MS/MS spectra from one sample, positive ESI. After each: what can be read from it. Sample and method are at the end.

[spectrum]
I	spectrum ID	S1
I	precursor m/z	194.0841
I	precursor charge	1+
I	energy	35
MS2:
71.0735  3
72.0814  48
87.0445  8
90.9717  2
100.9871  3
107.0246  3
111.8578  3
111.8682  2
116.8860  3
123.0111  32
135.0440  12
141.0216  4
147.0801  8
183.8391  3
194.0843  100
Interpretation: Tentative composition C7H16NO3S+. Confidence 0.77. It comes off at 18.9 min.
Peaks:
72.0814 = C4H10N+
87.0445 = C4H7O2+
123.0111 = C3H7O3S+
194.0843 = precursor

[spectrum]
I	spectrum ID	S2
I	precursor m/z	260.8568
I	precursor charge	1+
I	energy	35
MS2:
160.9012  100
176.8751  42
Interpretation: Reads as inorganic or metal-containing ion. Confidence 0.65. It comes off at 18.9 min.

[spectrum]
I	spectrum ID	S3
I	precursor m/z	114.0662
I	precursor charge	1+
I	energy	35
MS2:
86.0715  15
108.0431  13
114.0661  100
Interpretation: C4H8N3O+; most likely C4H7N3O as [M+H]+. No structure assigned. A better scan would help confirm this. Confidence 0.71. The spectrum may be mixed. It comes off at 19.0 min.
Possible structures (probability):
Creatinine, CN1CC(=O)NC1=N as [M+H]+ 0.22
Creatine, CN(CC(=O)O)C(=N)N as [M+H-H2O]+ 0.05
something else 0.73
Peaks:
86.0715 = C3H8N3+
114.0661 = precursor

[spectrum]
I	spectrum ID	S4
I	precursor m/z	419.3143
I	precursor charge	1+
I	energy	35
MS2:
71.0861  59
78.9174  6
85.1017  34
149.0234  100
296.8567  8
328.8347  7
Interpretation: C26H43O4+; most likely C26H42O4 as [M+H]+. No structure assigned. Class: Benzene and substituted derivatives. Confidence 0.96. It comes off at 19.1 min.
Possible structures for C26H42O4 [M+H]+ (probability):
Diisononyl phthalate, CC(C)CCCCCCOC(=O)c1ccccc1C(=O)OCCCCCCC(C)C 0.30
Bis(3,5,5-trimethylhexyl) phthalate, CC(CCOC(=O)c1ccccc1C(=O)OCCC(C)CC(C)(C)C)CC(C)(C)C 0.05
bis(2,4-dimethylheptyl) benzene-1,2-dicarboxylate, CCCC(C)CC(C)COC(=O)c1ccccc1C(=O)OCC(C)CC(C)CCC 0.03
something else 0.62
Peaks:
71.0861 = C5H11+
85.1017 = C6H13+
149.0234 = C8H5O3+

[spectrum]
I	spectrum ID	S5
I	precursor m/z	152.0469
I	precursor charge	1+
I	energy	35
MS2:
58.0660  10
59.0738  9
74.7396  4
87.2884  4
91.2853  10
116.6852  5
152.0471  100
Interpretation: Tentative composition C6H11KNO+. Another ion of the same compound would help confirm this. It comes off at 19.1 min.

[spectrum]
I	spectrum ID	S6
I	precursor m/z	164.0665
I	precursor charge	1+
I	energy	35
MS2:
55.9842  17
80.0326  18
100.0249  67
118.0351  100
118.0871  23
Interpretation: Reads as magnesium adduct ion (MgC6H10N3O+). A better scan would help confirm this. Confidence 0.88. It comes off at 19.2 min.

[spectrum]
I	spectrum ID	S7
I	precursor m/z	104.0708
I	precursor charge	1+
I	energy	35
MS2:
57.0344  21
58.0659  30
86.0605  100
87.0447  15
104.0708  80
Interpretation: Tentatively 3-aminoisobutanoic acid, CC(CN)C(=O)O (C4H9NO2, [M+H]+). Confidence 0.62. It comes off at 19.2 min.
Possible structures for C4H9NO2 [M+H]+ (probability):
3-aminoisobutanoic acid, CC(CN)C(=O)O 0.62
something else 0.38
Peaks:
57.0344 = C3H5O+
58.0659 = C3H8N+
86.0605 = C4H8NO+
87.0447 = C4H7O2+
104.0708 = precursor

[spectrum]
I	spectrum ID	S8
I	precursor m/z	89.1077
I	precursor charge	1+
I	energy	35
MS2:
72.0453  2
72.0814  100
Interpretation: [M+H]+ of C4H12N2, probably Putrescine, NCCCCN. Confidence 0.90. It comes off at 19.2 min.
Possible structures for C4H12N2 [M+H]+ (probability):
Putrescine, NCCCCN 0.90
something else 0.10
Peaks:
72.0814 = C4H10N+

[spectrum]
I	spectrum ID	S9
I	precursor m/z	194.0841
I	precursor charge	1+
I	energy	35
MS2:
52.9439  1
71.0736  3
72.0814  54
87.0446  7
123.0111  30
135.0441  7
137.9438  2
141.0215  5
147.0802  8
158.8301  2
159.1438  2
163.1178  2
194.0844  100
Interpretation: Tentative composition C7H16NO3S+. Confidence 0.77. It comes off at 19.3 min.
Peaks:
72.0814 = C4H10N+
87.0446 = C4H7O2+
123.0111 = C3H7O3S+
194.0844 = precursor

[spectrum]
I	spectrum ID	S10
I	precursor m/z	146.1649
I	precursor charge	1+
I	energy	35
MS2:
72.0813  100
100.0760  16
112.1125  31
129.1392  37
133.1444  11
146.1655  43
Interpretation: C7H20N3+; most likely C7H19N3 as [M+H]+. No structure assigned. Confidence 0.89. It comes off at 19.5 min.
Possible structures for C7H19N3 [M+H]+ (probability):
spermidine, NCCCCNCCCN 0.30
N'-(3-aminopropyl)-2-methylpropane-1,3-diamine, CC(CN)CNCCCN 0.06
something else 0.64
Peaks:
72.0813 = C4H10N+
129.1392 = C7H17N2+
146.1655 = precursor

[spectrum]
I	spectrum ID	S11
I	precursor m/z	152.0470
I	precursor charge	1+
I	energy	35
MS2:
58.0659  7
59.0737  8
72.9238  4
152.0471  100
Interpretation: C6H11KNO+; most likely C6H11NO as [M+K]+. No structure assigned. Another ion of the same compound would help confirm this. Confidence 0.70. It comes off at 19.5 min.
Peaks:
58.0659 = C3H8N+
152.0471 = precursor

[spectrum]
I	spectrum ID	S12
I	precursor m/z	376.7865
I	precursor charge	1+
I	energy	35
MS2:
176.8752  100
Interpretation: Reads as inorganic or metal-containing ion. Confidence 0.65. It comes off at 19.5 min.

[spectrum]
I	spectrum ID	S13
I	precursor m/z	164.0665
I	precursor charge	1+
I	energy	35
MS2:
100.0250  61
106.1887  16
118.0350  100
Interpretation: Reads as magnesium adduct ion (MgC6H10N3O+). A better scan would help confirm this. Confidence 0.88. It comes off at 19.6 min.

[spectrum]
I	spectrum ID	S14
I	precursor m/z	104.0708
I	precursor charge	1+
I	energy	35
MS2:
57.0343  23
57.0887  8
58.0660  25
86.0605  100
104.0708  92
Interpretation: Tentatively 3-aminoisobutanoic acid, CC(CN)C(=O)O (C4H9NO2, [M+H]+). Confidence 0.62. It comes off at 19.6 min.
Possible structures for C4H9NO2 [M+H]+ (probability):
3-aminoisobutanoic acid, CC(CN)C(=O)O 0.62
something else 0.38
Peaks:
57.0343 = C3H5O+
58.0660 = C3H8N+
86.0605 = C4H8NO+
104.0708 = precursor

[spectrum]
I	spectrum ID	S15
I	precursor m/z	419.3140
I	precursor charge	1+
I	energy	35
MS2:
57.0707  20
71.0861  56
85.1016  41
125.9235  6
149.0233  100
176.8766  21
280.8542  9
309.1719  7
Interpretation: C26H43O4+; most likely C26H42O4 as [M+H]+. No structure assigned. Confidence 0.97. It comes off at 19.6 min.
Possible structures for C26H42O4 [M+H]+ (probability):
Diisononyl phthalate, CC(C)CCCCCCOC(=O)c1ccccc1C(=O)OCCCCCCC(C)C 0.30
Bis(3,5,5-trimethylhexyl) phthalate, CC(CCOC(=O)c1ccccc1C(=O)OCCC(C)CC(C)(C)C)CC(C)(C)C 0.05
bis(2,4-dimethylheptyl) benzene-1,2-dicarboxylate, CCCC(C)CC(C)COC(=O)c1ccccc1C(=O)OCC(C)CC(C)CCC 0.03
something else 0.62
Peaks:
57.0707 = C4H9+
71.0861 = C5H11+
85.1016 = C6H13+
149.0233 = C8H5O3+

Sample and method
Source: Mus musculus
Instrument: Thermo Q Exactive Orbitrap
Run details: time: embryonic day 15; material: fetal brain; health: normal pregnancy (euglycemic); treatment: 13C-glucose infusion of dam for 3 hours; genotype: wild type dam
Data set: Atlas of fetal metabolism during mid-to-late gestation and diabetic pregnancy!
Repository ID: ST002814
